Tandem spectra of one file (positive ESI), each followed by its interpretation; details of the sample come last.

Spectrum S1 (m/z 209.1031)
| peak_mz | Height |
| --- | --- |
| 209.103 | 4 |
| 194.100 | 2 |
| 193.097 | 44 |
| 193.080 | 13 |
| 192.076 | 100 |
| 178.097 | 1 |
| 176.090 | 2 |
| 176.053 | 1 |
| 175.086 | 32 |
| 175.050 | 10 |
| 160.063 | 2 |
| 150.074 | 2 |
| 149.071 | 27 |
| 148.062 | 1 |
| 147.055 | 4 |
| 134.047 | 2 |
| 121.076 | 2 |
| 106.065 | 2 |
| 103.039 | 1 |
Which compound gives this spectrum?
Likely formula C9H12N4O2 ([M+H]+, ion C9H13N4O2+). RT 38 s.
Annotated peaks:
  149.071 C8H9N2O+ loss of CH4N2O
  192.076 C9H10N3O2+ loss of NH3
  209.103 precursor
Candidates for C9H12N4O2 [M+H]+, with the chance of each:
  0.41 [3-(carbamoylamino)-4-methylphenyl]urea, Cc1ccc(NC(N)=O)cc1NC(N)=O
  0.03 [3-(carbamoylamino)-2-methylphenyl]urea, Cc1c(NC(N)=O)cccc1NC(N)=O
  0.56 none of these

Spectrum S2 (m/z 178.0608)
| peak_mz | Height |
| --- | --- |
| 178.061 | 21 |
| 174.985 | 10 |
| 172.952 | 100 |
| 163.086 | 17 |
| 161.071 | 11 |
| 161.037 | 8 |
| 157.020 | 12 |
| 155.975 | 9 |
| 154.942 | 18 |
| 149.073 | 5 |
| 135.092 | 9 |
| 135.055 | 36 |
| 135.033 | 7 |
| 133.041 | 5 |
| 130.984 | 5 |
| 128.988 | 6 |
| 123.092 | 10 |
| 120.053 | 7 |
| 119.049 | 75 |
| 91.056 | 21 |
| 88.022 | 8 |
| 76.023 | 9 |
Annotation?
Composition C8H8N3O2+; not identified further. RT 32 s.

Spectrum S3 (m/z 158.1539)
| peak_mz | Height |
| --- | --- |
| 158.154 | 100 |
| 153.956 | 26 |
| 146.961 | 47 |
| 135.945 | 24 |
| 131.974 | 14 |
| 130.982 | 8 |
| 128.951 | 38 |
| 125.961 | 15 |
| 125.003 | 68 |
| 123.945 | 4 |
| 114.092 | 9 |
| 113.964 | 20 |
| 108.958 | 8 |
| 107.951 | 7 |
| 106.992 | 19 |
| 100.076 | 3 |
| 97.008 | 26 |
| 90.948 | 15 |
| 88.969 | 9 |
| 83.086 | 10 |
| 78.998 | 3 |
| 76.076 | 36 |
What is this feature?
Likely formula C9H19NO ([M+H]+, ion C9H20NO+). Some main peaks are unassigned, so the spectrum may be mixed. RT 34 s.

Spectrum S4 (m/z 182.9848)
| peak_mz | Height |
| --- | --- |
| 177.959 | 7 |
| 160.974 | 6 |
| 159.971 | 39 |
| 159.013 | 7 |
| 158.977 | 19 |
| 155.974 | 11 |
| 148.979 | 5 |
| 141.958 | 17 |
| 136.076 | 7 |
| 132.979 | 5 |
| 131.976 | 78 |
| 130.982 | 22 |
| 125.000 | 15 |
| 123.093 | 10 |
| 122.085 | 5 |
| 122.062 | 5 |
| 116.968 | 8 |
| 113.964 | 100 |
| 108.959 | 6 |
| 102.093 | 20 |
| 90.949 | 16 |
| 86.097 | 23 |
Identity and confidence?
Likely inorganic or metal-containing ion. A better scan would help confirm this. RT 38 s.

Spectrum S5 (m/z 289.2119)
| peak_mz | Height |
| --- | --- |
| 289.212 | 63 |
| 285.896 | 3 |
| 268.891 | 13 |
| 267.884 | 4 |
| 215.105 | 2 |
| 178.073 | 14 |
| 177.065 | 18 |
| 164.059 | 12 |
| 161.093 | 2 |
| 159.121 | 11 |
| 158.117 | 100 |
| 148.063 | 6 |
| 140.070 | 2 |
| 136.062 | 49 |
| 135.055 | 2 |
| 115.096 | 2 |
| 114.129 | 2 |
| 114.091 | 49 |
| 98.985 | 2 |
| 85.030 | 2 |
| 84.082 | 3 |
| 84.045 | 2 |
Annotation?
Likely formula C14H28N2O4 ([M+H]+, ion C14H29N2O4+). RT 33 s.
Annotated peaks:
  114.091 C6H12NO+
  136.062 C4H10NO4+
  158.117 C8H16NO2+
  289.212 precursor

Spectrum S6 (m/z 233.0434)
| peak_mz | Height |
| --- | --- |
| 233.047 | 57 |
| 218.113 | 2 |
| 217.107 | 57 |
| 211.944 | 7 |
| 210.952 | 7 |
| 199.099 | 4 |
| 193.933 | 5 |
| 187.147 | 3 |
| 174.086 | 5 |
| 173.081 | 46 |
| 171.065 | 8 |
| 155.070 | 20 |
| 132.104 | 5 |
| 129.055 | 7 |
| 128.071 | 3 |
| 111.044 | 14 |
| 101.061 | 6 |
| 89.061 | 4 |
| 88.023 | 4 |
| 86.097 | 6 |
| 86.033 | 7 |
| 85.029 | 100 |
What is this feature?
Ion formula probably C12H9O5+. The call may need more than this one scan. RT 36 s.

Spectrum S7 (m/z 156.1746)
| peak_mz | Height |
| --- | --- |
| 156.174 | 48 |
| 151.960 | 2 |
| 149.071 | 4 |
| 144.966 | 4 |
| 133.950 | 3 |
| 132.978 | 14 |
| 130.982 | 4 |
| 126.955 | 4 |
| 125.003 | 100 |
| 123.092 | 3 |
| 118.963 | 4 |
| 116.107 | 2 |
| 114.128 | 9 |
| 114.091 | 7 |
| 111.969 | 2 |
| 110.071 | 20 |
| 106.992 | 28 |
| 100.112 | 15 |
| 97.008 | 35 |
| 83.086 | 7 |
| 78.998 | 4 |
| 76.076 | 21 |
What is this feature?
Composition C10H22N+; not identified further. Some main peaks are unassigned, so the spectrum may be mixed. RT 36 s.

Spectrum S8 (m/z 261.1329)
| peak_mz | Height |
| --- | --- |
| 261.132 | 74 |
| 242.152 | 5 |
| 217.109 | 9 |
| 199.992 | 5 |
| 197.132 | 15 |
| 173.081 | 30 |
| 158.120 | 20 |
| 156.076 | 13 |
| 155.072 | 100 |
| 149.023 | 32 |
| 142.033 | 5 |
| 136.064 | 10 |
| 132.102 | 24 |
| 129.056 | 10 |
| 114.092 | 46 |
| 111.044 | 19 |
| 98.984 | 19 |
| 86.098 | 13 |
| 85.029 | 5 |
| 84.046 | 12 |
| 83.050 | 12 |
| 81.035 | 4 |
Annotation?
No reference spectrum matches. No formula scored well. Low-mass fragments fit 86.098 C5H12N+, 84.046 C4H6NO+, 83.050 C5H7O+. RT 35 s.

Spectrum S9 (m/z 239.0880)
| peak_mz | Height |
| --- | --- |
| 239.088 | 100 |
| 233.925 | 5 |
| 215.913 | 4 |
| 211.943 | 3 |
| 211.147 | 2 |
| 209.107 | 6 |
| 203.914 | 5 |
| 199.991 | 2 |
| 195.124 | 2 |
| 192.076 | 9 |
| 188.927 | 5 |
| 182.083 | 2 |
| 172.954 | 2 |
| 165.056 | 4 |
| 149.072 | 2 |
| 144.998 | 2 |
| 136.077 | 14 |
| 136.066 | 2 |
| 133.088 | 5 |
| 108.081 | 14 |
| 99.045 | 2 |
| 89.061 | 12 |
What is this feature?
Ion formula probably C10H16NaO5+. This ion alone may not settle the call. RT 29 s.

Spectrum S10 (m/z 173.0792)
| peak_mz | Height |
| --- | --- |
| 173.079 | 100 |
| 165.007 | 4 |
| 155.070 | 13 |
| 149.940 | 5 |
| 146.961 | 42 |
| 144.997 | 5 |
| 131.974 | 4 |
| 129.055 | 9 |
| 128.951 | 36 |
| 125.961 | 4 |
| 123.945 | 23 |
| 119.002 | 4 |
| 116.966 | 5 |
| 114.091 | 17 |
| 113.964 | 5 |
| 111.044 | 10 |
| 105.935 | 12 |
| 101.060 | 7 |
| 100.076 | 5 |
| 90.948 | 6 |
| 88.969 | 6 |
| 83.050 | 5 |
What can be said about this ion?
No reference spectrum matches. No formula scored well. RT 27 s.

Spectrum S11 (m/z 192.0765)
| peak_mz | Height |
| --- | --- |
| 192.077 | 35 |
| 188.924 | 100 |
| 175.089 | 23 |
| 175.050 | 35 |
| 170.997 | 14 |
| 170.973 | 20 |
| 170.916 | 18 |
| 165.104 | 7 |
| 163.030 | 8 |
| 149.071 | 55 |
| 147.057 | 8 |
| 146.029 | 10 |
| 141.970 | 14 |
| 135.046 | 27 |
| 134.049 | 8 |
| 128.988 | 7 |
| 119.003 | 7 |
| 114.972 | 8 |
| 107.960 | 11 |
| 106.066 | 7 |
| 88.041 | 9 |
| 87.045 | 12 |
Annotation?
Ion formula probably C9H10N3O2+. Some main peaks are unassigned, so the spectrum may be mixed. RT 28 s.

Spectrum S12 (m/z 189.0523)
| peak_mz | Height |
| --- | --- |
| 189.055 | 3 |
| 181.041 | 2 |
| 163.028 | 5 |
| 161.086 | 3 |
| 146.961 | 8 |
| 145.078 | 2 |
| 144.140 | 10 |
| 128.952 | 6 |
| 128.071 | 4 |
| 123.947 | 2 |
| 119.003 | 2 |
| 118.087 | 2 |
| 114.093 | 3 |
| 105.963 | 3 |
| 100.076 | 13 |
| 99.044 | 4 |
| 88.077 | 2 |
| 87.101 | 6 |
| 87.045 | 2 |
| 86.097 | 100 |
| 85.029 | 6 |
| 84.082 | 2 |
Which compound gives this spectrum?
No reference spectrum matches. No formula scored well. Low-mass fragments fit 85.029 C4H5O2+. RT 28 s.

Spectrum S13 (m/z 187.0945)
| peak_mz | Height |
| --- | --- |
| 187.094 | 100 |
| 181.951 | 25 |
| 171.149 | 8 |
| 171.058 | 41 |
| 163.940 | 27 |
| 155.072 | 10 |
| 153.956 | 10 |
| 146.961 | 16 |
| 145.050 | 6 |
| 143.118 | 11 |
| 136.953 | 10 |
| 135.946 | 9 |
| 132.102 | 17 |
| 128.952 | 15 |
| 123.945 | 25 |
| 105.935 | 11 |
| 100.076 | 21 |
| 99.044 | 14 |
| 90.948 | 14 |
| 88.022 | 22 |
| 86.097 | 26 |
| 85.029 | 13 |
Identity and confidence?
Likely inorganic or metal-containing ion. A better scan would help confirm this. RT 38 s.

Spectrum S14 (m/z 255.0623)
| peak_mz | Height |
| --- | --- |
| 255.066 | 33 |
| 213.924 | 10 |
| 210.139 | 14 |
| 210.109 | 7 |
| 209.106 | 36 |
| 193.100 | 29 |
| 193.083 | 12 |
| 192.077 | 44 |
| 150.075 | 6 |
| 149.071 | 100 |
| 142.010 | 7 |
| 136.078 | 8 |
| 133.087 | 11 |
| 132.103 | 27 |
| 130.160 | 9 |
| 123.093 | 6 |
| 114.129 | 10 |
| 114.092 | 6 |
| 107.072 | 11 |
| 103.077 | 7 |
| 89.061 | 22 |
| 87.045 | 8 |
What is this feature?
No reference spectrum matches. No formula scored well. Low-mass fragments fit 103.077 C5H11O2+, 89.061 C4H9O2+, 87.045 C4H7O2+. Often a marker: 89.061 (polyethylene glycol unit); isomers are possible. RT 32 s.

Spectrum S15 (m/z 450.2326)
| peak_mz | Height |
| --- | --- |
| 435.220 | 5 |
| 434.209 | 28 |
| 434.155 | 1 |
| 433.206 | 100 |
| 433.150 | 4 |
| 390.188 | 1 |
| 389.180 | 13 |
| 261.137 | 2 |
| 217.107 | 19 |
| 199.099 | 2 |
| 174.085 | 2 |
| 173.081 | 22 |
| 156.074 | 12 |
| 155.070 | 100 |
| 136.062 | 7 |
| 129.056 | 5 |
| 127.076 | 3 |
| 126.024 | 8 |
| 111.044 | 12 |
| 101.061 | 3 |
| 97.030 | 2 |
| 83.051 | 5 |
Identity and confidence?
Likely 1,4,7,14,17,20-hexaoxacyclohexacosane-8,13,21,26-tetrone, O=C1CCCCC(=O)OCCOCCOC(=O)CCCCC(=O)OCCOCCO1 (C20H32O10, [M+NH4]+). RT 27 s.
Annotated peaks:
  83.051 C5H7O+
  111.044 C6H7O2+
  173.081 C8H13O4+
  217.107 C10H17O5+
  389.180 C18H29O9+ loss of C2H7NO
  433.206 C20H33O10+ loss of NH3
Candidates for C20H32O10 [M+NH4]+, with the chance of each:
  0.73 1,4,7,14,17,20-hexaoxacyclohexacosane-8,13,21,26-tetrone, O=C1CCCCC(=O)OCCOCCOC(=O)CCCCC(=O)OCCOCCO1
  0.27 none of these

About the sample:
Sample origin: Homo sapiens
Instrument: Q Exactive
Study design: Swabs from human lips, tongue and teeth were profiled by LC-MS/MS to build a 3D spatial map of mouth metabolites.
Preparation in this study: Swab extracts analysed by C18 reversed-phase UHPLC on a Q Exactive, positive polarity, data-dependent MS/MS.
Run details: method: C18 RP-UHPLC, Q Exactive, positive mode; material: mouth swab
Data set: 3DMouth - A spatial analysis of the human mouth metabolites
